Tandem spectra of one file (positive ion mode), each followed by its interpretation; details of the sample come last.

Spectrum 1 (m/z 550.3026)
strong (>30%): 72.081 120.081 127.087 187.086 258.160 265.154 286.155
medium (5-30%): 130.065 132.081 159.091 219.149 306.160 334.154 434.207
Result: Likely formula C30H39N5O5 ([M+H]+, ion C30H40N5O5+). Likely class: Polypeptides. (p = 1.00). RT 30.6 min.
Peak assignments: 72.081 C4H10N+; 120.081 C8H10N+; 127.087 C6H11N2O+; 130.065 C9H8N+; 132.081 C9H10N+; 159.091 C10H11N2+; 187.086 C11H11N2O+; 219.149 C13H19N2O+; 258.160 C15H20N3O+; 265.154 C12H19N5O2+•; 334.154 C17H22N2O5+•
Chance of each structure for C30H39N5O5 [M+H]+: CC(C)C(N)C(=O)NC(Cc1c[nH]c2ccccc12)C(=O)NC(Cc1ccccc1)C(=O)NC(C(=O)O)C(C)C (in silico), p=0.16; not listed, p=0.84

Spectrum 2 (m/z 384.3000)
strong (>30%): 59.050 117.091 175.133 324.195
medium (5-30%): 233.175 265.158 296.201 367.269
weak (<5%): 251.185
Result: Fragments with one fitting formula: 117.091 C6H13O2+, 59.050 C3H7O+. RT 30.5 min.

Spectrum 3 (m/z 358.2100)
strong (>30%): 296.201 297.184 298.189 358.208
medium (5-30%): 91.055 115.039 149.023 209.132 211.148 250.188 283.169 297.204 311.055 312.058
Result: Fragments with one fitting formula: 115.039 C5H7O3+, 91.055 C7H7+. Possible markers: 91.055 (benzyl or tropylium). RT 30.3 min.

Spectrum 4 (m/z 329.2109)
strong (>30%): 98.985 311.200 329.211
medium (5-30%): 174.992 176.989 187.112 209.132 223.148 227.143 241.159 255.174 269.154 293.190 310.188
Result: The ion is C21H29O3+. RT 30.7 min.

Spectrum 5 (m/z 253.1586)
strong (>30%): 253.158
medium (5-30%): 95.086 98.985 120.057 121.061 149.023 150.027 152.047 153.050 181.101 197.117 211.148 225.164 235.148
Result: Best ion formula, uncertain: C18H21O+. A better scan would help confirm this. RT 30.6 min.

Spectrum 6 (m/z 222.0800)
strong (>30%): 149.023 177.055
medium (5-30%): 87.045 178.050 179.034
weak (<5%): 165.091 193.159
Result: Reads as calcium adduct ion (CaC10H16NO2+). (p = 0.50). RT 30.4 min.

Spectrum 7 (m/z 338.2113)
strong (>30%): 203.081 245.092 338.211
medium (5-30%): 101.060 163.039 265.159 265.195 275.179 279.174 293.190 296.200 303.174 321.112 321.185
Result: Losses from the precursor: NH3 to 321.185, H2O + NH3 to 303.174, C2H2O to 296.200, CH3NO to 293.190. Fragments with one fitting formula: 101.060 C5H9O2+. RT 30.9 min.

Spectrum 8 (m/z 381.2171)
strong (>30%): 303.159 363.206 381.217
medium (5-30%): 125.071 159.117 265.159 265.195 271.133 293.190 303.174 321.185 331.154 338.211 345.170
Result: Best ion formula, uncertain: C23H29N2O3+. (p = 0.65). RT 30.9 min.
Peak assignments: 125.071 C6H9N2O+; 159.117 C12H15+; 265.159 C19H21O+; 265.195 C20H25+; 271.133 C17H19O3+; 293.190 C21H25O+ (C2H4N2O2 lost); 303.174 C22H23O+ (CH6N2O2 lost); 321.185 C22H25O2+ (CH4N2O lost); 381.217 C23H29N2O3+ (precursor)

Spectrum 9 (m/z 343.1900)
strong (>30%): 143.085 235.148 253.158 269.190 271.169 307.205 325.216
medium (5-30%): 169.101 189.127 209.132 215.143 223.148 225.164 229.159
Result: Best ion formula, uncertain: C21H27O4+. (p = 0.86). RT 30.7 min.
Peak assignments: 143.085 C11H11+; 169.101 C13H13+; 189.127 C13H17O+; 209.132 C16H17+; 215.143 C15H19O+; 223.148 C17H19+; 225.164 C17H21+; 229.159 C16H21O+; 235.148 C18H19+; 253.158 C18H21O+ (C3H6O3 lost)

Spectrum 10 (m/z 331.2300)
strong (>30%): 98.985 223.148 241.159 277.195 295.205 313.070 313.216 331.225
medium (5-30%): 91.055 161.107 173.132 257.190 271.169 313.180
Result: Fragments with one fitting formula: 91.055 C7H7+. Possible markers: 91.055 (benzyl or tropylium). RT 31.0 min.

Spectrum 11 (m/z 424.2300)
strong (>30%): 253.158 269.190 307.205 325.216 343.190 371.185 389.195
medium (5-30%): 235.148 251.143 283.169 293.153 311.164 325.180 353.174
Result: No annotation. RT 30.6 min.

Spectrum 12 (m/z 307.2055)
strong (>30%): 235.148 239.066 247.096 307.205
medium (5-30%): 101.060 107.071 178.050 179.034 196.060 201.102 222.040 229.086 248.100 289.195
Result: Losses from the precursor: H2O to 289.195. Fragments with one fitting formula: 107.071 C4H11O3+, 101.060 C5H9O2+. RT 30.9 min.

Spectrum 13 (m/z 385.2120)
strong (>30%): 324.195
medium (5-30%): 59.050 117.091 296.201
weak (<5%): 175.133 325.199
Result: Best ion formula, uncertain: C22H29N2O4+. RT 30.4 min.

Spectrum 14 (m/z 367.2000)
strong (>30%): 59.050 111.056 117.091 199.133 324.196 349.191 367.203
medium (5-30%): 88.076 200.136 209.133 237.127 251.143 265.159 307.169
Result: Best ion formula, uncertain: C22H27N2O3+. (p = 0.65). RT 30.5 min.
Peak assignments: 59.050 C3H7O+; 88.076 C4H10NO+; 111.056 C5H7N2O+; 117.091 C6H13O2+; 199.133 C11H19O3+; 209.133 C16H17+; 237.127 C17H17O+; 251.143 C18H19O+; 265.159 C19H21O+; 307.169 C21H23O2+ (CH4N2O lost); 324.196 C21H26NO2+ (HNCO lost); 349.191 C22H25N2O2+ (H2O lost); 367.203 C22H27N2O3+ (precursor)

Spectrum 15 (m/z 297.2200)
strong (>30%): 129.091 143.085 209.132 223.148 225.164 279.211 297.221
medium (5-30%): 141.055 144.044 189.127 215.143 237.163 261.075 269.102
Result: Best ion formula, uncertain: C21H29O+. (p = 0.65). RT 30.9 min.
Peak assignments: 143.085 C11H11+; 189.127 C13H17O+; 209.132 C16H17+ (C5H12O lost); 215.143 C15H19O+ (C6H10 lost); 223.148 C17H19+ (C4H10O lost); 225.164 C17H21+ (C4H8O lost); 237.163 C18H21+ (C3H8O lost); 279.211 C21H27+ (H2O lost); 297.221 C21H29O+ (precursor)

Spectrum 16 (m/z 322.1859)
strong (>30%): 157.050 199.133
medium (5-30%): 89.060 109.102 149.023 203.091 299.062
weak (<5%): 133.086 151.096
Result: Likely formula C14H24O7 ([M+NH4]+, ion C14H28NO7+). (p = 0.75). RT 30.8 min.
Peak assignments: 89.060 C4H9O2+; 109.102 C8H13+; 133.086 C6H13O3+; 149.023 C8H5O3+; 151.096 C6H15O4+; 157.050 C7H9O4+; 199.133 C11H19O3+; 203.091 C9H15O5+

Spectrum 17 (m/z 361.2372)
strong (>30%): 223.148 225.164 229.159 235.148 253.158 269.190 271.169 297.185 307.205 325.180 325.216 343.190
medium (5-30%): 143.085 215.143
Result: The ion is C22H33O4+. Another ion of the same compound would help confirm this. RT 30.6 min.

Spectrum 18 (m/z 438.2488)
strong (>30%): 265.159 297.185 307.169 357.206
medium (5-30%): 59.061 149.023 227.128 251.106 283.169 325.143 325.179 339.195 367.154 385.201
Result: Likely formula C23H32O7 ([M+NH4]+, ion C23H36NO7+). (p = 0.78). RT 30.3 min.
Peak assignments: 149.023 C8H5O3+; 227.128 C12H19O4+; 297.185 C20H25O2+; 307.169 C21H23O2+; 325.143 C20H21O4+; 357.206 C22H29O4+ (CH7NO3 lost); 385.201 C23H29O5+ (2 H2O + NH3 lost)

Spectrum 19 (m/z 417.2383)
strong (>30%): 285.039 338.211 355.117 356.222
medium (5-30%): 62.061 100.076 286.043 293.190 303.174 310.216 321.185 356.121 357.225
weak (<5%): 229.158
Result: Best ion formula, uncertain: C23H33N2O5+. (p = 0.64). RT 30.9 min.
Peak assignments: 62.061 C2H8NO+; 100.076 C5H10NO+; 229.158 C16H21O+; 293.190 C21H25O+; 303.174 C22H23O+; 310.216 C21H28NO+; 321.185 C22H25O2+ (CH8N2O3 lost); 338.211 C22H28NO2+ (CH5NO3 lost); 356.222 C22H30NO3+ (CH3NO2 lost)

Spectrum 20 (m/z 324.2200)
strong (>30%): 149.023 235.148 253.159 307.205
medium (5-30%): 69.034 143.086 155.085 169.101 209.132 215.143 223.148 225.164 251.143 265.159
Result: Reads as calcium adduct ion (CaC15H32N4O+). (p = 0.55). RT 30.2 min.

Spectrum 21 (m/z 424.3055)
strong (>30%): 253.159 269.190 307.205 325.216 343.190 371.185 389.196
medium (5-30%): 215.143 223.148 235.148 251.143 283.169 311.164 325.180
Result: Likely formula C24H38O5 ([M+NH4]+, ion C24H42NO5+). Some main peaks are unassigned, so the spectrum may be mixed. RT 30.3 min.

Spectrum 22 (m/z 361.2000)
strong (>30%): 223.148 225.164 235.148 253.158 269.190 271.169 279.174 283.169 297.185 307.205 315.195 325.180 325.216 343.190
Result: Best ion formula, uncertain: C21H29O5+. (p = 0.86). RT 30.7 min.
Peak assignments: 223.148 C17H19+; 225.164 C17H21+; 235.148 C18H19+; 253.158 C18H21O+; 269.190 C19H25O+ (C2H4O4 lost); 271.169 C18H23O2+ (C3H6O3 lost); 283.169 C19H23O2+ (C2H6O3 lost); 297.185 C20H25O2+ (CH2O2 + H2O lost); 315.195 C20H27O3+ (CH2O2 lost); 325.180 C21H25O3+ (2 H2O lost); 343.190 C21H27O4+ (H2O lost)

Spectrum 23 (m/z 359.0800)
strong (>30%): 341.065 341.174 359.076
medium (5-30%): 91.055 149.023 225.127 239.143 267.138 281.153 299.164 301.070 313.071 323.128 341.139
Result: Reads as calcium adduct ion (CaC14H22NO5Cl+). (p = 0.53). RT 30.6 min.

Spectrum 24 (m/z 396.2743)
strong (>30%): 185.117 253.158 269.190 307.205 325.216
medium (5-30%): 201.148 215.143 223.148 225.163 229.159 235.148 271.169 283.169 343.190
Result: Likely formula C22H34O5 ([M+NH4]+, ion C22H38NO5+). RT 30.7 min.

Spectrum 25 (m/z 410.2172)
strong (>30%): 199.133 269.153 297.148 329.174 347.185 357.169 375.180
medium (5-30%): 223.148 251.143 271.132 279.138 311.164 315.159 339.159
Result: Likely formula C21H28O7 ([M+NH4]+, ion C21H32NO7+). RT 30.7 min.

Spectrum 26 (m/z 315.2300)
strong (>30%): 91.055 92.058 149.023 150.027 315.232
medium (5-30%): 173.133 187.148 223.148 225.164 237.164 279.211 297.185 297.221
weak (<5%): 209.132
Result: Best ion formula, uncertain: C21H31O2+. (p = 0.70). RT 30.8 min.
Peak assignments: 91.055 C7H7+; 173.133 C13H17+; 187.148 C14H19+; 225.164 C17H21+ (C4H10O2 lost); 237.164 C18H21+ (C3H10O2 lost); 279.211 C21H27+ (2 H2O lost); 297.221 C21H29O+ (H2O lost); 315.232 C21H31O2+ (precursor)

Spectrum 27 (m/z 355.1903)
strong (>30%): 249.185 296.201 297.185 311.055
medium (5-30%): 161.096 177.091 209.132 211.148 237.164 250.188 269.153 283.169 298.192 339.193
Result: The ion is C22H27O4+. A better scan would help confirm this. (p = 0.94). RT 30.3 min.
Peak assignments: 161.096 C11H13O+; 177.091 C11H13O2+; 209.132 C16H17+; 211.148 C16H19+; 237.164 C18H21+; 269.153 C18H21O2+ (C4H6O2 lost); 283.169 C19H23O2+ (C3H4O2 lost); 297.185 C20H25O2+ (C2H2O2 lost)

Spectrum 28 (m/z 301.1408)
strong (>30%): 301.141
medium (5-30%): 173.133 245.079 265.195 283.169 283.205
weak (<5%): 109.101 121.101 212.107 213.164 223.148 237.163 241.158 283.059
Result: Best ion formula, uncertain: C16H22NaO4+. RT 30.6 min.

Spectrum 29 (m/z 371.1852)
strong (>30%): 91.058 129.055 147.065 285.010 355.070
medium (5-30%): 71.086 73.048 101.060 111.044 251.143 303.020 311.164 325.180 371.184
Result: The ion is C22H27O5+. (p = 0.99). RT 30.6 min.
Peak assignments: 71.086 C5H11+; 101.060 C5H9O2+; 111.044 C6H7O2+; 129.055 C6H9O3+; 147.065 C6H11O4+; 251.143 C18H19O+; 311.164 C20H23O3+ (C2H4O2 lost); 325.180 C21H25O3+ (CH2O2 lost); 371.184 C22H27O5+ (precursor)

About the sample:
Organism or sample type: Aspergillus nidulans
Acquired on: Q Exactive
Preparation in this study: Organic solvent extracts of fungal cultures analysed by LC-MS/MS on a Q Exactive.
Sample: extract: organic solvent extract; genotype: wild type; strain: FGSC A4
Data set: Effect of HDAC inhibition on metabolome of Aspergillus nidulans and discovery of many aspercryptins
